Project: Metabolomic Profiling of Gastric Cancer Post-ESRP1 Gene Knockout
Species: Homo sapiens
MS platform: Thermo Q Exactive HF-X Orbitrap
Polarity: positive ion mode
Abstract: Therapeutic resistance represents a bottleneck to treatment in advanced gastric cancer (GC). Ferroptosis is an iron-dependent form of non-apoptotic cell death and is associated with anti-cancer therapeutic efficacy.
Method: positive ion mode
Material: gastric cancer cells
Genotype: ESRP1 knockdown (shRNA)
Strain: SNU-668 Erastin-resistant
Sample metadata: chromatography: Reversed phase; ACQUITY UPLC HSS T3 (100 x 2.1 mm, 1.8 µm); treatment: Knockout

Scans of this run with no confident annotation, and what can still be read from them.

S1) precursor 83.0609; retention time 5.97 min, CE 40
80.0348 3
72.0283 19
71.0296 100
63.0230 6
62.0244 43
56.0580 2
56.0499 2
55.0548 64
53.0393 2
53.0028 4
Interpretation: Fragments with one fitting formula: 55.0548 C4H7+. The spectrum may be mixed.

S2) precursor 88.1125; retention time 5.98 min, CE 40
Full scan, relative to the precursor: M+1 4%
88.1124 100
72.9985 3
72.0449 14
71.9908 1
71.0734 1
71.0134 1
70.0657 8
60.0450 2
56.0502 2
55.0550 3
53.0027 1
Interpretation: Not annotated.

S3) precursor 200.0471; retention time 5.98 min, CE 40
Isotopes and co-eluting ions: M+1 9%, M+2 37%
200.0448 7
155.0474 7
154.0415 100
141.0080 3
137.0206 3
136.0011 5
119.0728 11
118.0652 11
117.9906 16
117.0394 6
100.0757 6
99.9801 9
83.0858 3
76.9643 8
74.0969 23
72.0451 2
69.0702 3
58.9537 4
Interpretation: [M+H]+ of C9H10ClNO2; best candidate, uncertain: Fenclonine, NC(Cc1ccc(Cl)cc1)C(=O)O. Confidence 0.53.
Assigned peaks: m/z 154.0415 C8H9ClN+ loss of CH2O2; m/z 119.0728 C8H9N+•; m/z 118.0652 C8H8N+ loss of CH3ClO2; m/z 100.0757 C5H10NO+ loss of C4HClO
Ranked candidates for C9H10ClNO2 [M+H]+: Fenclonine, NC(Cc1ccc(Cl)cc1)C(=O)O 53%; 2-Chloro-phenylalanine, NC(Cc1ccccc1Cl)C(=O)O 7%; 3-chloro-phenylalanine, NC(Cc1cccc(Cl)c1)C(=O)O 5%; none of these 35%

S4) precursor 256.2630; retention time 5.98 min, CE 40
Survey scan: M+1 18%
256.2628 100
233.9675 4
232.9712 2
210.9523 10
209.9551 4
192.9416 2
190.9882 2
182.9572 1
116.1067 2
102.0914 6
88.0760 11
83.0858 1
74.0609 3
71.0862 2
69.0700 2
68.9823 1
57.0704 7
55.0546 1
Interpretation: Likely Palmitamide, CCCCCCCCCCCCCCCC(N)=O or a close isomer (C16H33NO, [M+H]+). Likely class: Fatty Acyls. Confidence 0.70.
Assigned peaks: m/z 256.2628 C16H34NO+ precursor; m/z 116.1067 C6H14NO+ loss of C10H20; m/z 102.0914 C5H12NO+ loss of C11H22; m/z 88.0760 C4H10NO+ loss of C12H24; m/z 83.0858 C6H11+ loss of C10H23NO; m/z 74.0609 C3H8NO+ loss of C13H26; m/z 71.0862 C5H11+ loss of C11H23NO; m/z 69.0700 C5H9+ loss of C11H25NO; m/z 57.0704 C4H9+ loss of C12H25NO; m/z 55.0546 C4H7+
Ranked candidates for C16H33NO [M+H]+: Palmitamide, CCCCCCCCCCCCCCCC(N)=O 47%; none of these 53%

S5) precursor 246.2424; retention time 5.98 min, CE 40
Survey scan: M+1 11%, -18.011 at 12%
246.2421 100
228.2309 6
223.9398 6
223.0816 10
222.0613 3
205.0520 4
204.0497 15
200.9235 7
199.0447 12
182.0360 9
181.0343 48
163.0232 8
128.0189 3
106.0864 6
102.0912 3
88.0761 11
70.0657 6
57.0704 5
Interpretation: Ion formula C14H32NO2+; adduct and structure open.

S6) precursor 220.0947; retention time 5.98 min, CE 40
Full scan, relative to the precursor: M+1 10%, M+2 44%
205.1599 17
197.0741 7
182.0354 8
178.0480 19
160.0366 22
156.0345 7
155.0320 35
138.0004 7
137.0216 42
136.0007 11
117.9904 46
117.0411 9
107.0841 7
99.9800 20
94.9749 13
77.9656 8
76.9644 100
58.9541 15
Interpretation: Mass differences fit C3H6 to 178.0480.

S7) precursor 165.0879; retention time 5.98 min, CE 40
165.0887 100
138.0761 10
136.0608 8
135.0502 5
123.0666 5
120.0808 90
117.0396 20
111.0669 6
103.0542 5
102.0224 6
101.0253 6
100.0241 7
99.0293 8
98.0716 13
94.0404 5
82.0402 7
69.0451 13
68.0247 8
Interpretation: Ion formula probably C6H9N6+. The call may need more than this one scan.

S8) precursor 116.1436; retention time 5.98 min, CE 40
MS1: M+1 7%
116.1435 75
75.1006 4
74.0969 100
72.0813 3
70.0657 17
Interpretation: C7H18N+; most likely C7H17N as [M+H]+. No structure assigned. Likely class: Organonitrogen compounds. Confidence 0.89.
Assigned peaks: m/z 116.1435 C7H18N+ precursor; m/z 74.0969 C4H12N+ loss of C3H6
Ranked candidates for C7H17N [M+H]+: Butylisopropylamine, CCCCNC(C)C 17%; methanidyl(dipropyl)azanium, [CH2-][NH+](CCC)CCC 3%; none of these 80%

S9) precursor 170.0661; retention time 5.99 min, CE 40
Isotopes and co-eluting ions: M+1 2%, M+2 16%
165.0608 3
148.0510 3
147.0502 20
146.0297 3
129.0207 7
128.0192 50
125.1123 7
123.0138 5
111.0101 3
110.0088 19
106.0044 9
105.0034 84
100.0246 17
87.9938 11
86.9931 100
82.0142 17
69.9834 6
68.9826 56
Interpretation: Probably not a sample metabolite as such: magnesium adduct ion, MgC6H12NO3+. Confidence 0.86.

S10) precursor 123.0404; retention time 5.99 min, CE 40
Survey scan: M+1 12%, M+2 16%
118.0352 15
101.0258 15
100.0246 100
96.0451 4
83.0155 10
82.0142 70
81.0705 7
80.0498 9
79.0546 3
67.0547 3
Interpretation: Probably not a sample metabolite as such: magnesium adduct ion, MgC4H7N2O+. Confidence 0.75.

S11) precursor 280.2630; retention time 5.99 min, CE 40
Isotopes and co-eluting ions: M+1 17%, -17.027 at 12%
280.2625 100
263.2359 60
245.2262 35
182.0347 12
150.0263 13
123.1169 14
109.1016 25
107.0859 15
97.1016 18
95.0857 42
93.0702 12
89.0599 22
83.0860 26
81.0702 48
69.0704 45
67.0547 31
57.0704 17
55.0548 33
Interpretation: Ion formula C18H34NO+; adduct and structure open. Likely class: Fatty Acyls. Confidence 1.00.
Assigned peaks: m/z 280.2625 C18H34NO+ precursor; m/z 245.2262 C18H29+ loss of H2O + NH3; m/z 123.1169 C9H15+ loss of C9H19NO; m/z 109.1016 C8H13+ loss of C10H21NO; m/z 107.0859 C8H11+ loss of C10H23NO; m/z 97.1016 C7H13+ loss of C11H21NO; m/z 95.0857 C7H11+ loss of C11H23NO; m/z 93.0702 C7H9+ loss of C11H25NO; m/z 83.0860 C6H11+ loss of C12H23NO; m/z 81.0702 C6H9+ loss of C12H25NO; m/z 69.0704 C5H9+; m/z 67.0547 C5H7+; m/z 57.0704 C4H9+; m/z 55.0548 C4H7+

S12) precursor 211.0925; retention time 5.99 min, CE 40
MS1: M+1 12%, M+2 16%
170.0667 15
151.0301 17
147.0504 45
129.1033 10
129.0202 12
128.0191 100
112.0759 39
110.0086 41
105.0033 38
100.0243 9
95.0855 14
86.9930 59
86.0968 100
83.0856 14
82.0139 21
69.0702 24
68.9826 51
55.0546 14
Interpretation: Fragments with one fitting formula: 95.0855 C7H11+, 83.0856 C6H11+, 69.0702 C5H9+, 55.0546 C4H7+.

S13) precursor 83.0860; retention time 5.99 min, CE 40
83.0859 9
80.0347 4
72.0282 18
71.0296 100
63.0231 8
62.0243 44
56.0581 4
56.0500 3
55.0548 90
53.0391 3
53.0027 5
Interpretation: Mass differences fit C2H4 to 55.0548. Fragments with one fitting formula: 55.0548 C4H7+. The spectrum may be mixed.

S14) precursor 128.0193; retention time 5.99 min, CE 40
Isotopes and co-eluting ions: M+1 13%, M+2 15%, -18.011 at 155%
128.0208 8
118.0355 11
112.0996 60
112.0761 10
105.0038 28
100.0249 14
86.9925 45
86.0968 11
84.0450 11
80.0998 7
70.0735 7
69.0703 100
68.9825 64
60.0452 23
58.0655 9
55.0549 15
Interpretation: Probably not a sample metabolite as such: magnesium adduct ion, MgC3H6NO3+. Confidence 0.56.

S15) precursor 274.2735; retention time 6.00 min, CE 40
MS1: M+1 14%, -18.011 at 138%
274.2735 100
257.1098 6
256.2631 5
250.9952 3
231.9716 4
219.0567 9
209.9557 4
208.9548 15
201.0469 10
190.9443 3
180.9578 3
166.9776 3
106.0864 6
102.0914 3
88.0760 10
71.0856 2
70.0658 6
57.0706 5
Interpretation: Ion formula probably C16H36NO2+.

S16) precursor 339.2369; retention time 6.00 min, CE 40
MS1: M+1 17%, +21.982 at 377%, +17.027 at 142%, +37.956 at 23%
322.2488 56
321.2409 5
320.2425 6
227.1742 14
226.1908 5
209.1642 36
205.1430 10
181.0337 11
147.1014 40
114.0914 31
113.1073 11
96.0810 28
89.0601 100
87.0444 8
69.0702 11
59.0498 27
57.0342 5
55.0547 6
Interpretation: C16H35O7+; most likely C16H34O7 as [M+H]+. No structure assigned. Likely class: Organooxygen compounds. This scan alone may not settle the call. Confidence 0.92.
Assigned peaks: m/z 205.1430 C10H21O4+ loss of C6H14O3; m/z 147.1014 C7H15O3+ loss of C9H20O4; m/z 89.0601 C4H9O2+; m/z 87.0444 C4H7O2+; m/z 69.0702 C5H9+; m/z 59.0498 C3H7O+; m/z 57.0342 C3H5O+; m/z 55.0547 C4H7+
Ranked candidates for C16H34O7 [M+H]+: CC(O)COC(C)COC(C)COC(C)COCCOCCO 8%; CC(CO)OCC(C)OCC(C)OCC(C)OCCOCCO (in silico) 3%; none of these 89%

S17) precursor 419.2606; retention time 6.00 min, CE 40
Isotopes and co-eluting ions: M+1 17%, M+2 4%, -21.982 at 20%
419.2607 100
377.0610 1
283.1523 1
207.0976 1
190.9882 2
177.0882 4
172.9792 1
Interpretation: Ion formula C19H40NaO8+; adduct and structure open. This ion alone may not settle the call.

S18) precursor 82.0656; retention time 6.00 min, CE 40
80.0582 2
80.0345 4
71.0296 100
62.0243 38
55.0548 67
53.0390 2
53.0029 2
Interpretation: Mass differences fit HCN to 55.0548. Fragments with one fitting formula: 55.0548 C4H7+. The spectrum may be mixed.

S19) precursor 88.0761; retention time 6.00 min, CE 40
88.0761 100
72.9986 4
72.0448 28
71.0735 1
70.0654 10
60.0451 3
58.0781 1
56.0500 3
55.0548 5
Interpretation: C4H10NO+; most likely C4H9NO as [M+H]+. No structure assigned. Confidence 0.74. The spectrum may be mixed.
Assigned peaks: m/z 88.0761 C4H10NO+ precursor; m/z 72.0448 C3H6NO+ loss of CH4; m/z 70.0654 C4H8N+ loss of H2O; m/z 60.0451 C2H6NO+ loss of C2H4; m/z 56.0500 C3H6N+ loss of CH4O
Ranked candidates for C4H9NO [M+H]+: Dimethylacetamide, CC(=O)N(C)C 34%; Butyramide, CCCC(N)=O 14%; Isobutyramide, CC(C)C(N)=O 11%; 3-aminobut-3-en-1-ol, C=C(N)CCO 4%; 3-iminobutan-1-ol, CC(=N)CCO 4%; none of these 33%

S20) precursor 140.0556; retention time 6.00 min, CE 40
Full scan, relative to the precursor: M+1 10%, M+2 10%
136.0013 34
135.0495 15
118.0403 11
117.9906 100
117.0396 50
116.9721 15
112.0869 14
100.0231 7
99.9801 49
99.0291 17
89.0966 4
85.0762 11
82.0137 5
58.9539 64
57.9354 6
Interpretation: Probably not a sample metabolite as such: magnesium adduct ion, MgC5H10NO2+. Confidence 0.67.

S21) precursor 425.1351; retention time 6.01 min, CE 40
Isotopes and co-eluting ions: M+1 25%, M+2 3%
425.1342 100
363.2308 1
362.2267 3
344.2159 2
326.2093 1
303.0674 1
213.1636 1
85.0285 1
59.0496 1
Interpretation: Ion formula C22H26KO6+; adduct and structure open. This ion alone may not settle the call.

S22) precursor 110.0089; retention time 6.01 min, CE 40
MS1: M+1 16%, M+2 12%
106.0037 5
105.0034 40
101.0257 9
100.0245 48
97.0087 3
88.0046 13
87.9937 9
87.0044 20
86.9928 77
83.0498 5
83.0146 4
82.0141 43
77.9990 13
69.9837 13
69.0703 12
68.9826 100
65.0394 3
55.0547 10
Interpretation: Probably not a sample metabolite as such: magnesium adduct ion, MgC3H4NO2+. Confidence 0.96.

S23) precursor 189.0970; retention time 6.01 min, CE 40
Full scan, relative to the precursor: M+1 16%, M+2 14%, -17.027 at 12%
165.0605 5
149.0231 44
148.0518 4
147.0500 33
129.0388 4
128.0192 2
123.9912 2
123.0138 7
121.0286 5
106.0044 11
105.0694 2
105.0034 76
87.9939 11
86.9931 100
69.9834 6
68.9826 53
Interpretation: Mass differences fit C3H6 to 147.0500.

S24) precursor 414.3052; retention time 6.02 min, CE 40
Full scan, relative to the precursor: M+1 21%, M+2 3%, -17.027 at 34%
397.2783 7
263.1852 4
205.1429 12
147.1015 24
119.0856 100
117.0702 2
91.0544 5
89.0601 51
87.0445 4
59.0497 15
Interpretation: C19H44NO8+; most likely C19H40O8 as [M+NH4]+. No structure assigned. Confidence 0.77.
Assigned peaks: m/z 205.1429 C10H21O4+; m/z 147.1015 C7H15O3+; m/z 119.0856 C9H11+; m/z 91.0544 C7H7+; m/z 89.0601 C4H9O2+; m/z 59.0497 C3H7O+

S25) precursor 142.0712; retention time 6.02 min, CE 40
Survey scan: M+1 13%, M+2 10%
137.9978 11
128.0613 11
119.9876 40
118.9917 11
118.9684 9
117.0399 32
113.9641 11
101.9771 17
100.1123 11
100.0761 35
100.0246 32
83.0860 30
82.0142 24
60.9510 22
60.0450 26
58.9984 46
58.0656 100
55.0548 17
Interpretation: Mass differences fit C3H6 to 100.0246.
